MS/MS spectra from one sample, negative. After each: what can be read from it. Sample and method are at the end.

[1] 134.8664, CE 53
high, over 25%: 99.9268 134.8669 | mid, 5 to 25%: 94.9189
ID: Likely inorganic or metal-containing ion. This scan alone may not settle the call. The spectrum may be mixed. RT 37 s.

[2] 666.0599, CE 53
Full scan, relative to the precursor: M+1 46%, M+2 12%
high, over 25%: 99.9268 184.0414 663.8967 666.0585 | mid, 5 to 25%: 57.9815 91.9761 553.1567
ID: Likely inorganic or metal-containing ion. RT 38 s.

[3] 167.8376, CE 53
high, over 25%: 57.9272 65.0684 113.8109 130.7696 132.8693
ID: Likely inorganic or metal-containing ion. This scan alone may not settle the call. RT 16 s.

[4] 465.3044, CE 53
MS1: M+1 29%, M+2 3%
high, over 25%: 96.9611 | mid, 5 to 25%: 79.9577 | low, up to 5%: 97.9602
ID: Tentatively cholesterol sulfate, CC(C)CCCC(C)C1CCC2C3CC=C4CC(OS(=O)(=O)O)CCC4(C)C3CCC12C (C27H46O4S, [M-H]-). Likely class: Steroids and steroid derivatives. RT 52 s.
Ranked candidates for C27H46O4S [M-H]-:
  cholesterol sulfate, CC(C)CCCC(C)C1CCC2C3CC=C4CC(OS(=O)(=O)O)CCC4(C)C3CCC12C 52%
  none of these 48%
Peak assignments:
  96.9611 HO4S-

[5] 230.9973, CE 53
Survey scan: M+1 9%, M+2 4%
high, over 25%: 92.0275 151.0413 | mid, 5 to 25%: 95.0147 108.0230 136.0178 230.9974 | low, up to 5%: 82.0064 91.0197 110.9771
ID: Ion formula probably C8H7O6S-. RT 55 s.
Ranked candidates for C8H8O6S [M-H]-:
  methyl-4-hydroxybenzoate O-sulfate, COC(=O)c1ccc(OS(=O)(=O)O)cc1 19%
  Vanillin-4-sulfate, COc1cc(C=O)ccc1OS(=O)(=O)O 4%
  none of these 77%
Peak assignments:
  92.0275 C6H4O-•
  95.0147 C5H3O2-
  108.0230 C6H4O2-•
  136.0178 C7H4O3-•
  151.0413 C8H7O3-
  230.9974 precursor

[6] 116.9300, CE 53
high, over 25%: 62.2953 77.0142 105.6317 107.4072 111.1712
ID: Likely inorganic or metal-containing ion. This scan alone may not settle the call. RT 34 s.

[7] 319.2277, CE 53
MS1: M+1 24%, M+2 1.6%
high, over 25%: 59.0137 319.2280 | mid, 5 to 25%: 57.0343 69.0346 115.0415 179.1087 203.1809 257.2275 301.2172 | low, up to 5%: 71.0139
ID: Tentatively the lipid FA 20:4;O (C20H32O3, [M-H]-). RT 55 s.
Peak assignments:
  57.0343 C3H5O-
  59.0137 C2H3O2-
  69.0346 C4H5O-
  71.0139 C3H3O2-
  179.1087 C11H15O2-
  203.1809 C15H23-
  257.2275 C19H29-
  319.2280 precursor

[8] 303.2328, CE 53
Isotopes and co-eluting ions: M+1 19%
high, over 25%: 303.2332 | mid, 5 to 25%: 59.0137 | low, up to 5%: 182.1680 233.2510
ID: Likely formula C20H32O2 ([M-H]-, ion C20H31O2-). RT 55 s.
Peak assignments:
  59.0137 C2H3O2-
  303.2332 precursor

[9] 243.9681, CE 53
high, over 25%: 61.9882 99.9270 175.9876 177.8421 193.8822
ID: Likely inorganic or metal-containing ion. The spectrum may be mixed. RT 27 s.

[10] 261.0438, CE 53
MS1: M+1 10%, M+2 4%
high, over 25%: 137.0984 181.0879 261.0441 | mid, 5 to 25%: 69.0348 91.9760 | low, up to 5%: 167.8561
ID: Losses from the precursor: SO3 to 181.0879. RT 45 s.

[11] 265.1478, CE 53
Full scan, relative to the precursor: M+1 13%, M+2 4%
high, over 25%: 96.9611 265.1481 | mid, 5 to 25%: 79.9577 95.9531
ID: [M-H]- of C12H26O4S; a weak lead is Dodecyl sulfate, CCCCCCCCCCCCOS(=O)(=O)O or something close to it. RT 51 s.
Ranked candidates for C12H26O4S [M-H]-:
  Dodecyl sulfate, CCCCCCCCCCCCOS(=O)(=O)O 61%
  none of these 39%
Peak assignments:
  96.9611 HO4S-
  265.1481 precursor

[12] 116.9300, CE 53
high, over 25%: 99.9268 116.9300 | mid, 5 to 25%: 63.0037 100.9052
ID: Likely inorganic or metal-containing ion. This scan alone may not settle the call. RT 31 s.

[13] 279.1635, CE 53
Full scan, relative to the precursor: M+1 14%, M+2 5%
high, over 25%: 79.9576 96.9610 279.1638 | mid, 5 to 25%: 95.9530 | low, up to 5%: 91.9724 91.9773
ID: Probably not a sample metabolite as such: calcium adduct ion, CaC15H27O2-. RT 48 s.

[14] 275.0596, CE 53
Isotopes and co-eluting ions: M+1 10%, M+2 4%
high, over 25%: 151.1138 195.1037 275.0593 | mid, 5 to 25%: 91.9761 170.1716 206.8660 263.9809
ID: Ion formula probably C11H15O6S-. This scan alone may not settle the call. RT 45 s.
Peak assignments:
  151.1138 C10H15O-
  195.1037 C11H15O3-
  275.0593 precursor

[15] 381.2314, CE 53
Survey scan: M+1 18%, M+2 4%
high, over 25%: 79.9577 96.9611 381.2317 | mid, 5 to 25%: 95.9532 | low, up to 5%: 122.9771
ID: [M-H]- of C18H38O6S; a weak lead is 2-(2-tetradecoxyethoxy)ethyl hydrogen sulfate, CCCCCCCCCCCCCCOCCOCCOS(=O)(=O)O or something close to it. RT 52 s.
Ranked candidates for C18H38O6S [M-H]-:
  2-(2-tetradecoxyethoxy)ethyl hydrogen sulfate, CCCCCCCCCCCCCCOCCOCCOS(=O)(=O)O 58%
  none of these 42%
Peak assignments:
  96.9611 HO4S-
  381.2317 precursor

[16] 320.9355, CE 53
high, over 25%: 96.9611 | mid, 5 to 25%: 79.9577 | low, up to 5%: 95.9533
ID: Likely inorganic or metal-containing ion. The spectrum may be mixed. RT 51 s.

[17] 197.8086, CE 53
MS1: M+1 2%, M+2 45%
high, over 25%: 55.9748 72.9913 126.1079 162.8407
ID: Likely inorganic or metal-containing ion. This scan alone may not settle the call. RT 13 s.

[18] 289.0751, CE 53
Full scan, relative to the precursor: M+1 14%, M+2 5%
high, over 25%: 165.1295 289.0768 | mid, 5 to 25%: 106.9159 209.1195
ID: Ion formula probably C12H17O6S-. This scan alone may not settle the call. RT 41 s.
Peak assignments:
  165.1295 C11H17O-
  209.1195 C12H17O3-
  289.0768 precursor

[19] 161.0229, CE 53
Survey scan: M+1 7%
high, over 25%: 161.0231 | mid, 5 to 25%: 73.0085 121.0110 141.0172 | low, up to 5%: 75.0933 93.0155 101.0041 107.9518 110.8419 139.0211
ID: Losses from the precursor: HF to 141.0172. RT 48 s.

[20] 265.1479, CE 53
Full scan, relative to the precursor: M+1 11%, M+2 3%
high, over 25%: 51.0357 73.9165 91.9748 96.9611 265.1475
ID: Ion formula probably C12H25O4S-. RT 17 s.

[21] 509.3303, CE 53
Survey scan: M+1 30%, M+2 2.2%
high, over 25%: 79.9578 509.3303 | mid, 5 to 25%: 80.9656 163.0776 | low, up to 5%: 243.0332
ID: Likely formula C29H50O5S ([M-H]-, ion C29H49O5S-). Likely class: Prenol lipids. RT 45 s.
Ranked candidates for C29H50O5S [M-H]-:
  Cc1c(C)c2c(c(C)c1OS(=O)(=O)O)CCC(C)(CCCC(C)CCCC(C)CCCC(C)C)O2 (in silico) 21%
  none of these 79%
Peak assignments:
  80.9656 HO3S-
  163.0776 C10H11O2-
  509.3303 precursor

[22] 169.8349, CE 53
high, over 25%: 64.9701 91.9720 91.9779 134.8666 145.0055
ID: Likely inorganic or metal-containing ion. RT 41 s.

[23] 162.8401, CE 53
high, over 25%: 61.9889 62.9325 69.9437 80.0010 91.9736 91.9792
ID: Likely inorganic or metal-containing ion. The spectrum may be mixed. RT 23 s.

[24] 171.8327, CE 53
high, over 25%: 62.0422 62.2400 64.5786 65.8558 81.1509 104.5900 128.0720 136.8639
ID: Likely inorganic or metal-containing ion. This scan alone may not settle the call. RT 27 s.

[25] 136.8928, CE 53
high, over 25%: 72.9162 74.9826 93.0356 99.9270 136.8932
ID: Likely inorganic or metal-containing ion. RT 12 s.

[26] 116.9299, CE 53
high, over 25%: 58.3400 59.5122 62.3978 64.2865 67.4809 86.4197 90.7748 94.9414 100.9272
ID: Likely inorganic or metal-containing ion. This scan alone may not settle the call. RT 24 s.

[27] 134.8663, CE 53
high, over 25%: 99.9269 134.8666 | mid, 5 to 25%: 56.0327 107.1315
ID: Likely inorganic or metal-containing ion. This scan alone may not settle the call. The spectrum may be mixed. RT 12 s.

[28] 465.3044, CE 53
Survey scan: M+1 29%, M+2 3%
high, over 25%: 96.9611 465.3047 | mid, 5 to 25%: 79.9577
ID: Likely cholesterol sulfate, CC(C)CCCC(C)C1CCC2C3CC=C4CC(OS(=O)(=O)O)CCC4(C)C3CCC12C or a close isomer (C27H46O4S, [M-H]-). RT 51 s.
Ranked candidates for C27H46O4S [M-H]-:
  cholesterol sulfate, CC(C)CCCC(C)C1CCC2C3CC=C4CC(OS(=O)(=O)O)CCC4(C)C3CCC12C 32%
  none of these 68%
Peak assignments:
  96.9611 HO4S-
  465.3047 precursor

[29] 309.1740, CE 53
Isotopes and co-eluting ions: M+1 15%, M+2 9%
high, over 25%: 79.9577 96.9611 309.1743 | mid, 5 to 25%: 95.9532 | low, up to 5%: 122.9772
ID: [M-H]- of C14H30O5S; a weak lead is C12-ae1s (tentative), CCCCCCCCCCCCOCCOS(=O)(=O)O or something close to it. Likely class: Organic sulfuric acids and derivatives. RT 52 s.
Ranked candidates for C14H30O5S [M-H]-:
  C12-ae1s (tentative), CCCCCCCCCCCCOCCOS(=O)(=O)O 65%
  none of these 35%
Peak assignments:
  96.9611 HO4S-
  309.1743 precursor

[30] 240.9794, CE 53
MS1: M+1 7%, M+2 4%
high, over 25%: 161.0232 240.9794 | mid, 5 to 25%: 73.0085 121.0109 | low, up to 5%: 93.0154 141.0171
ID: Likely formula C7H5F3O4S ([M-H]-, ion C7H4F3O4S-). RT 48 s.
Peak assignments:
  121.0109 C4H3F2O2-
  161.0232 C7H4F3O-
  240.9794 precursor

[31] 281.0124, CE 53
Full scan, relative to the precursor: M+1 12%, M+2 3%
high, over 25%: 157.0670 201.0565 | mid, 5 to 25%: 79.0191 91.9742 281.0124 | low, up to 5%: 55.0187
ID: Ion formula probably C12H9O6S-. RT 45 s.
Peak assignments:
  55.0187 C3H3O-
  79.0191 C5H3O-
  157.0670 C11H9O-
  201.0565 C12H9O3-
  281.0124 precursor

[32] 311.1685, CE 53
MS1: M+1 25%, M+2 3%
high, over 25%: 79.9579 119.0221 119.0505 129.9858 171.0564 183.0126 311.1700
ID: Likely C11-LAS, CCCCCCC(CCCC)c1ccc(S(=O)(=O)O)cc1 or a close isomer (C17H28O3S, [M-H]-). RT 23 s.
Ranked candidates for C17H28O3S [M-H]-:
  4-undecan-3-ylbenzenesulfonic acid, CCCCCCCCC(CC)c1ccc(S(=O)(=O)O)cc1 10%
  C11-LAS, CCCCCCC(CCCC)c1ccc(S(=O)(=O)O)cc1 7%
  4-undecan-6-ylbenzenesulfonic acid, CCCCCC(CCCCC)c1ccc(S(=O)(=O)O)cc1 5%
  4-undecan-2-ylbenzenesulfonic acid, CCCCCCCCCC(C)c1ccc(S(=O)(=O)O)cc1 4%
  none of these 74%
Peak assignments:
  119.0505 C8H7O-
  183.0126 C8H7O3S-
  311.1700 precursor

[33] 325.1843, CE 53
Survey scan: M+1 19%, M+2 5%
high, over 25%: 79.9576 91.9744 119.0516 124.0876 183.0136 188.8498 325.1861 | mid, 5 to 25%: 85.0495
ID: Likely formula C18H30O3S ([M-H]-, ion C18H29O3S-). This scan alone may not settle the call. RT 17 s.
Ranked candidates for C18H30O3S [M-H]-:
  4-dodecan-3-ylbenzenesulfonic acid, CCCCCCCCCC(CC)c1ccc(S(=O)(=O)O)cc1 22%
  4-dodecan-5-ylbenzenesulfonic acid, CCCCCCCC(CCCC)c1ccc(S(=O)(=O)O)cc1 12%
  Dodecylbenzenesulfonic acid, CCCCCCCCCCCCc1ccc(S(=O)(=O)O)cc1 10%
  4-dodecan-4-ylbenzenesulfonic acid, CCCCCCCCC(CCC)c1ccc(S(=O)(=O)O)cc1 4%
  4-dodecan-6-ylbenzenesulfonic acid, CCCCCCC(CCCCC)c1ccc(S(=O)(=O)O)cc1 4%
  none of these 48%
Peak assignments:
  119.0516 C8H7O-
  183.0136 C8H7O3S-
  325.1861 precursor

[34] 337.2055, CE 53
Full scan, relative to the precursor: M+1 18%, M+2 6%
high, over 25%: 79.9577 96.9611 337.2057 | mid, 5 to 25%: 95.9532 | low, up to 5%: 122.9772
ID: [M-H]- of C16H34O5S; a weak lead is 2-tetradecoxyethyl hydrogen sulfate, CCCCCCCCCCCCCCOCCOS(=O)(=O)O or something close to it. RT 52 s.
Ranked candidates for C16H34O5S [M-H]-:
  2-tetradecoxyethyl hydrogen sulfate, CCCCCCCCCCCCCCOCCOS(=O)(=O)O 66%
  none of these 34%
Peak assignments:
  96.9611 HO4S-
  337.2057 precursor

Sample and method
Organism: Rattus norvegicus
Acquired on: Thermo Q Exactive Orbitrap
Study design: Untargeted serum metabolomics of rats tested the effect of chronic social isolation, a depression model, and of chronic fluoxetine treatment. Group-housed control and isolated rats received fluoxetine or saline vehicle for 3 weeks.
Treatment: fluoxetine
Dose: 15 mg/kg/day
Time: 3 weeks treatment
Material: serum
Health: control (group housed)
Study: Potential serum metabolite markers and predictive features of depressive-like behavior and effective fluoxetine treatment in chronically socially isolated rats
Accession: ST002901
